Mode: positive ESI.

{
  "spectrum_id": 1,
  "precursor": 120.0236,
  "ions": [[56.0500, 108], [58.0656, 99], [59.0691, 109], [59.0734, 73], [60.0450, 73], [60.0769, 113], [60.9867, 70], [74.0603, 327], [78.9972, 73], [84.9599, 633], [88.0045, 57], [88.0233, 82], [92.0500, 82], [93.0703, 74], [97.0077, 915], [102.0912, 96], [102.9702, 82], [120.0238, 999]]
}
No confident formula. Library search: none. Retention time: 0.2 min.

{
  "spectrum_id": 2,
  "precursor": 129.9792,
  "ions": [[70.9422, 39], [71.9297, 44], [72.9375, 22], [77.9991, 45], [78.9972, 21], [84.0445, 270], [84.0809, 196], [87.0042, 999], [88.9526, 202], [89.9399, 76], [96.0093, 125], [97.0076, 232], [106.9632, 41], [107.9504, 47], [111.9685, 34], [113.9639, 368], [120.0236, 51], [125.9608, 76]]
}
No confident formula. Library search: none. Retention time: 0.7 min.

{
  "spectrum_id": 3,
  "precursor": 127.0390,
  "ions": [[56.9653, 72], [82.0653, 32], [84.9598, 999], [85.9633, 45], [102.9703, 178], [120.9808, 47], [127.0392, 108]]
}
Best ion formula, uncertain: C6H7O3+. Much of the strong signal is not assigned to this ion. Retention time: 0.1 min.

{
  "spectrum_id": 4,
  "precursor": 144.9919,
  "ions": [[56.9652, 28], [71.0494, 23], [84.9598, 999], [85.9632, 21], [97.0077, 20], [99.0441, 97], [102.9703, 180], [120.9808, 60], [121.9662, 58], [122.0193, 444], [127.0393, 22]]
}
Reads as inorganic or metal-containing ion. Retention time: 0.8 min.

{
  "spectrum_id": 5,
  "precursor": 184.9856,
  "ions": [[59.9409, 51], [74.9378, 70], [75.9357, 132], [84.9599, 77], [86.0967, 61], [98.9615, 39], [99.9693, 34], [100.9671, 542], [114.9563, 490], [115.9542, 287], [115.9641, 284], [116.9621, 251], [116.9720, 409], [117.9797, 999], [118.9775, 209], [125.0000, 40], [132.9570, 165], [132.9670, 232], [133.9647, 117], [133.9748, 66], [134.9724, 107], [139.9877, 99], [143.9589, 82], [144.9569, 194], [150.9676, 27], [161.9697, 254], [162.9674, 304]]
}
Reads as inorganic or metal-containing ion. Retention time: 0.2 min.

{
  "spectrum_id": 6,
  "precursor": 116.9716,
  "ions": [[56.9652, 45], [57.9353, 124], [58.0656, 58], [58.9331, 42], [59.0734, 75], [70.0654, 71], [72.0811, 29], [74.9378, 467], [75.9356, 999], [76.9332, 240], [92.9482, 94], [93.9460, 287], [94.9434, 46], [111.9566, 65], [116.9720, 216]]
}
Reads as inorganic or metal-containing ion. Retention time: 0.2 min.

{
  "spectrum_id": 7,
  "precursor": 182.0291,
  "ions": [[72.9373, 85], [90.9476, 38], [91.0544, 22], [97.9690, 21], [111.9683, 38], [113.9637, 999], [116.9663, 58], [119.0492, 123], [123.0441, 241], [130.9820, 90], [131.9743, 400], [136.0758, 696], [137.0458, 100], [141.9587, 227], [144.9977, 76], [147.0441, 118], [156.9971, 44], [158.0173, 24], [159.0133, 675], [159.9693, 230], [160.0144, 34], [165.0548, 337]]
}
No confident formula. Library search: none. Retention time: 0.3 min.

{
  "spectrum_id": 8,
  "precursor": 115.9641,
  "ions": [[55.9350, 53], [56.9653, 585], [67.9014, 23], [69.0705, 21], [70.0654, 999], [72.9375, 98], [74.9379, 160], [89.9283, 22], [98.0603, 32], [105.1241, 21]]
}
Reads as inorganic or metal-containing ion. Retention time: 0.9 min.

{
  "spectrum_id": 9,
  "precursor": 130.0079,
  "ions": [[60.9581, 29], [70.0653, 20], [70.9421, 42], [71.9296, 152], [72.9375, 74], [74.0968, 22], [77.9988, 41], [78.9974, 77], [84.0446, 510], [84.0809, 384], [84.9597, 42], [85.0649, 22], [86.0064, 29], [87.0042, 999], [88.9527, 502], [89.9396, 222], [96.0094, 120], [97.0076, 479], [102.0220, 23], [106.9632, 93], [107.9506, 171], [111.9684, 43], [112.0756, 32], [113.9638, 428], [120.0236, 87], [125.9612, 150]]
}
No confident formula. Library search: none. Retention time: 0.8 min.

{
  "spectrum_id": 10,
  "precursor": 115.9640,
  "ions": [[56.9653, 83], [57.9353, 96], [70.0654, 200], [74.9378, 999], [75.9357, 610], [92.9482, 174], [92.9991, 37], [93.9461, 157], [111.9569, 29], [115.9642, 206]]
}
Reads as inorganic or metal-containing ion. Retention time: 0.2 min.

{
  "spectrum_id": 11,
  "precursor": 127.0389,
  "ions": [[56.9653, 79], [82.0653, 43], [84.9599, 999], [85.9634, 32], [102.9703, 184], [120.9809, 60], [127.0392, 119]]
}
Best ion formula, uncertain: C6H7O3+. Much of the strong signal is not assigned to this ion. Retention time: 0.9 min.

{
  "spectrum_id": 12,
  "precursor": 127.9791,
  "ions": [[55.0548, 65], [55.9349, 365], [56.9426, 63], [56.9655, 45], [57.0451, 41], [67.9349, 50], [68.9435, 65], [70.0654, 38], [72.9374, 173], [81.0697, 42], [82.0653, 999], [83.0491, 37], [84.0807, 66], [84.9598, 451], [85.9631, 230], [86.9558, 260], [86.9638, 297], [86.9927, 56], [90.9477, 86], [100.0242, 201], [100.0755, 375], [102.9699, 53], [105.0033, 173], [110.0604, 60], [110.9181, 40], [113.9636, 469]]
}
No confident formula. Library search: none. Retention time: 0.3 min.

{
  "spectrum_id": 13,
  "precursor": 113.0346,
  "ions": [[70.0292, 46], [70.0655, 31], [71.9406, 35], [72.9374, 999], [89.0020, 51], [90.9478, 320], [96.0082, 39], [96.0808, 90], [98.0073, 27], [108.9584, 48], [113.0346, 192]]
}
Best ion formula, uncertain: C4H5N2O2+. This spectrum alone may not be enough to confirm it. Much of the strong signal is not assigned to this ion. Retention time: 0.9 min.

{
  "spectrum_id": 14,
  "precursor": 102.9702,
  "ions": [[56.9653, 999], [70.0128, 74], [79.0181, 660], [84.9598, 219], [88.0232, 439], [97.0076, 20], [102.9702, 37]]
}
Reads as calcium adduct ion (CaC2H2NNa+). Retention time: 1.1 min.

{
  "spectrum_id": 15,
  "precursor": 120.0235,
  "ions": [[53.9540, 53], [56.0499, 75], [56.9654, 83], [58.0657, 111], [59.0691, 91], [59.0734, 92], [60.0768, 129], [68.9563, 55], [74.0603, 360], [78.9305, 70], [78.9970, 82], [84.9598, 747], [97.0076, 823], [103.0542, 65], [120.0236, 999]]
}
No confident formula. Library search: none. Retention time: 1.0 min.

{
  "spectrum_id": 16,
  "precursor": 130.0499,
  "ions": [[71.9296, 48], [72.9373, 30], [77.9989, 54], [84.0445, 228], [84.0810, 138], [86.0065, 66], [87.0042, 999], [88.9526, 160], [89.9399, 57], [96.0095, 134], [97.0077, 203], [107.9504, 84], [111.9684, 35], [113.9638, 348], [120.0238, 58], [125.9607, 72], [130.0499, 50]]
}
C5H8NO3+; most likely C5H7NO3 as [M+H]+. No structure assigned. Much of the strong signal is not assigned to this ion. Retention time: 1.0 min.

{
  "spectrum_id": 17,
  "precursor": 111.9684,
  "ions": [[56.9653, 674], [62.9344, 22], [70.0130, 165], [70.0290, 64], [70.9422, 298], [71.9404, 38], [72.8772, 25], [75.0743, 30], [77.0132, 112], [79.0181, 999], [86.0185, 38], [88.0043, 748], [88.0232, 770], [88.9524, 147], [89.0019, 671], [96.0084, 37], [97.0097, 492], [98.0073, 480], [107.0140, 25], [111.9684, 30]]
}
No confident formula. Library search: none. Retention time: 0.4 min.

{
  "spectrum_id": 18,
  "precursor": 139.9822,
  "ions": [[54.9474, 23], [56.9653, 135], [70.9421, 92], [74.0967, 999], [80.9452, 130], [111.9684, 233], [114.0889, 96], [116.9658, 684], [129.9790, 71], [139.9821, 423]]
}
Reads as inorganic or metal-containing ion. Retention time: 0.9 min.

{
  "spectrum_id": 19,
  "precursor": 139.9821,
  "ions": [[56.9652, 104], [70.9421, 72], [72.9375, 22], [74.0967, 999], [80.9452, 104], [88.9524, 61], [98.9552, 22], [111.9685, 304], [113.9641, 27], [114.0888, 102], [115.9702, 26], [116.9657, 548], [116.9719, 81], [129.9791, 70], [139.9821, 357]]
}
Reads as inorganic or metal-containing ion. Retention time: 0.1 min.

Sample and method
Run details: blank injection
